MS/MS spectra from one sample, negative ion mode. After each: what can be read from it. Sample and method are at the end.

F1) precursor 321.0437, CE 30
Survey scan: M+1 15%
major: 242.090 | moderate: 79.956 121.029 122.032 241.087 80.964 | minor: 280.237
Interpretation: Likely formula C15H14O6S ([M-H]-, ion C15H13O6S-). Some main peaks are unassigned, so the spectrum may be mixed. Eluted at 33 s.

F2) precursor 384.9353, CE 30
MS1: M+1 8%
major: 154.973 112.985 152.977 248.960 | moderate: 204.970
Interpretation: Reads as inorganic or metal-containing ion. Estimated probability 0.80. Eluted at 34 s.

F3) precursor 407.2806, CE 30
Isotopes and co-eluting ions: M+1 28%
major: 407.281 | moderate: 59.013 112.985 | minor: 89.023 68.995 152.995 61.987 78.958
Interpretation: Ion formula C24H39O5-; adduct and structure open. This scan alone may not settle the call. Estimated probability 0.95. Eluted at 36 s.
Peak assignments: 59.013 C2H3O2-; 89.023 C3H5O3-; 407.281 C24H39O5- precursor

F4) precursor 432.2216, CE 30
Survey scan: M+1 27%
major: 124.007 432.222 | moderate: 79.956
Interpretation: Tentative formulas, best first: C24H34NO4S-, score 0.70. If right, neutral C24H35NO4S, [M-H]-. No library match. Eluted at 31 s.

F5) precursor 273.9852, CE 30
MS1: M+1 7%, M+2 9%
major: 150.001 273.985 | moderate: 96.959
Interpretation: Likely formula C9H9NO5S2 ([M-H]-, ion C9H8NO5S2-). Estimated probability 0.99. Eluted at 38 s.
Possible structures for C9H9NO5S2 [M-H]- (probability): O=c1c2ccccc2sn1CCOS(=O)(=O)O (in silico), p=0.08; O=c1sc2ccccc2n1CCOS(=O)(=O)O (in silico), p=0.04; none of these, p=0.88
Peak assignments: 96.959 HO4S-; 150.001 C7H4NOS-; 273.985 C9H8NO5S2- precursor

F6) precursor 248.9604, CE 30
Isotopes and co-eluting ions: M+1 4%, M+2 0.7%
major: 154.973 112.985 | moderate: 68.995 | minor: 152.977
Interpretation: Reads as inorganic or metal-containing ion. Estimated probability 0.80. Eluted at 33 s.

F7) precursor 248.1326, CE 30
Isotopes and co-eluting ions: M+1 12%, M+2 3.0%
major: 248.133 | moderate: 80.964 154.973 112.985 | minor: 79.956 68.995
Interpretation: Likely formula C11H23NO3S ([M-H]-, ion C11H22NO3S-). Estimated probability 0.75. Eluted at 32 s.
Possible structures for C11H23NO3S [M-H]- (probability): CC(C)=CCCC(C)CNCCS(=O)(=O)O, p=0.07; CCCCCC=CCN(C)CCS(=O)(=O)O (in silico), p=0.05; none of these, p=0.88
Peak assignments: 80.964 HO3S-; 248.133 C11H22NO3S- precursor

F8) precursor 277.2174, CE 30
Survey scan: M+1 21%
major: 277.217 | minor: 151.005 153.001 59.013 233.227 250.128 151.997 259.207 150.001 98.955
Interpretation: Ion formula C18H29O2-; adduct and structure open. Eluted at 32 s.

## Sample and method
Source: Mus musculus
Mass spectrometer: Thermo Q Exactive HF-X Orbitrap
Run details: extract: acetonitrile/methanol/water 4/4/2; treatment: fasting 18 h; method: HILIC negative mode; genotype: hepatic Pptc7 knockout; material: Liver; chromatography: HILIC; Merck ZIC-HILIC (2.1x100 mm, 3.5 μm)
Data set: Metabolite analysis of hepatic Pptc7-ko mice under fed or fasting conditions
